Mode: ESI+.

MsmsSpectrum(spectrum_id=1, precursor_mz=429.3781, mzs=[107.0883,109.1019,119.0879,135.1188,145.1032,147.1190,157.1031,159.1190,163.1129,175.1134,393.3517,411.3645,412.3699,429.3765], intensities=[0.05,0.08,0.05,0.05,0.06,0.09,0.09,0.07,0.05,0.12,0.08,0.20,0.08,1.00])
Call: C29H49O2+; most likely C29H48O2 as [M+H]+. No structure assigned. Class: Steroids and steroid derivatives. This scan alone may not settle the call. Estimated probability 0.82. Retention time: 9.4 min.
Candidates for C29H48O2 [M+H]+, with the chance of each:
  CCC(CCC(C)C1CCC2C3C(=O)C=C4CC(O)CCC4(C)C3CCC12C)C(C)C, p=27%
  CCC(CCC(C)C1CCC2C3C(C=O)=C4CC(O)CCC4(C)C3CCC12C)C(C)C, p=8%
  Stigmastane-3,6-dione, CCC(CCC(C)C1CCC2C3CC(=O)C4CC(=O)CCC4(C)C3CCC12C)C(C)C, p=4%
  CCC(CCC(C)C1CCC2C3C(=O)C(=O)C4CCCCC4(C)C3CCC12C)C(C)C, p=3%
  something else, p=58%
Peak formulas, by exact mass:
  109.1019 C8H13+
  135.1188 C10H15+
  145.1032 C11H13+
  147.1190 C11H15+
  157.1031 C12H13+
  159.1190 C12H15+
  163.1129 C11H15O+
  175.1134 C12H15O+
  393.3517 C29H45+ loss of 2 H2O
  411.3645 C29H47O+ loss of H2O
  429.3765 C29H49O2+ (precursor)

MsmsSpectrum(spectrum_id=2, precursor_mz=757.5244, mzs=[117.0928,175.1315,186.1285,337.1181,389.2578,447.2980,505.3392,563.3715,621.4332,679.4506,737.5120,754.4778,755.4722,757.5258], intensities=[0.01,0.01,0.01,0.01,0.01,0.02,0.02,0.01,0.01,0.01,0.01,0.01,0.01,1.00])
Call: Tentative composition C42H75N2NaO6P+. This ion alone may not settle the call. Estimated probability 0.86. Retention time: 9.4 min.
Peak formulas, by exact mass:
  117.0928 C6H13O2+
  175.1315 C9H19O3+
  186.1285 C13H16N+
  757.5258 C42H75N2NaO6P+ (precursor)

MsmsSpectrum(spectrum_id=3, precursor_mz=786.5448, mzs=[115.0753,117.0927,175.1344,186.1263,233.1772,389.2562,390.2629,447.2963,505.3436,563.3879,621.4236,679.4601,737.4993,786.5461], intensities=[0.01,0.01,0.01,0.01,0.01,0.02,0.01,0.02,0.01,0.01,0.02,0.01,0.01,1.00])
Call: Likely the lipid PC O-36:6 (C44H78NO7P, [M+Na]+). This ion alone may not settle the call. Estimated probability 0.73. Retention time: 9.6 min.
Peak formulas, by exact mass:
  115.0753 C6H11O2+
  117.0927 C6H13O2+
  175.1344 C9H19O3+
  233.1772 C12H25O4+
  786.5461 C44H78NNaO7P+ (precursor)

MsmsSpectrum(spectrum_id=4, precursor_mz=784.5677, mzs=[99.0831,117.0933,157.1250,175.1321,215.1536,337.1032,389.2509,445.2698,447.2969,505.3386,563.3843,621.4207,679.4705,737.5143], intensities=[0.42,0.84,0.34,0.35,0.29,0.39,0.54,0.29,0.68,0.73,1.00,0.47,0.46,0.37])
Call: Tentatively arachidonoyl monothiophosphatidylcholine, CCCCCC=CCC=CCC=CCC=CCCCC(=O)SC(COCCCCCCCCCCCCCCCC)COP(=O)(O)OCC[N+](C)(C)C or a related isomer (C44H83NO6PS, [M]+). This scan alone may not settle the call. Estimated probability 0.51. Retention time: 9.6 min.
Candidates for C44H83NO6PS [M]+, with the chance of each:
  arachidonoyl monothiophosphatidylcholine, CCCCCC=CCC=CCC=CCC=CCCCC(=O)SC(COCCCCCCCCCCCCCCCC)COP(=O)(O)OCC[N+](C)(C)C, p=51%
  something else, p=49%
Peak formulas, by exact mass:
  175.1321 C9H19O3+
  445.2698 C23H42O6P+
  447.2969 C27H43O3S+

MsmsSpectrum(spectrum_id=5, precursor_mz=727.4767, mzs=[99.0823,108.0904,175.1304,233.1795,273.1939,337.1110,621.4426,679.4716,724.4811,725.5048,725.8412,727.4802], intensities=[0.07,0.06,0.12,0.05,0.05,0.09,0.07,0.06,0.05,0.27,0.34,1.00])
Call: Mass differences fit CH4S to 679.4716. Small ions: 99.0823 C6H11O+. No formula scored well. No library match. Retention time: 9.6 min.

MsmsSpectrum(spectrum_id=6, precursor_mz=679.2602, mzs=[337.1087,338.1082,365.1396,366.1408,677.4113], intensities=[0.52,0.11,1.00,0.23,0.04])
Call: Tentative formulas, best first: C33H43O15+ 0.36. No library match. Retention time: 9.7 min.

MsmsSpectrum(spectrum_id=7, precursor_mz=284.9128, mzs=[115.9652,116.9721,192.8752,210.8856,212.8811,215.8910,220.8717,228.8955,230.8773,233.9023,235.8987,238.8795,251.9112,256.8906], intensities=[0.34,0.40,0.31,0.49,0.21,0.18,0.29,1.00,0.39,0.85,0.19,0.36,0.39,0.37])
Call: Reads as inorganic or metal-containing ion. Estimated probability 0.80. Retention time: 10.2 min.

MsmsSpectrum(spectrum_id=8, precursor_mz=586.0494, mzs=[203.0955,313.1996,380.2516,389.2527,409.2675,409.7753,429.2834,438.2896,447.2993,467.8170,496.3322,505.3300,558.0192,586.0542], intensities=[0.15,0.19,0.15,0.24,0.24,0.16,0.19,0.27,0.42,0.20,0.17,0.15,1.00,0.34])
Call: Mass differences fit C2H4 to 558.0192. No formula scored well. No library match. Retention time: 10.3 min.

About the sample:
Sample origin: Homo sapiens
Acquired on: maXis
Preparation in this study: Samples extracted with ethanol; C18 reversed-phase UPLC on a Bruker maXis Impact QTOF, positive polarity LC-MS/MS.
Method: C18 RP-UPLC maXis Impact positive mode
Material: skin swab
Clinical group: healthy late preterm infant
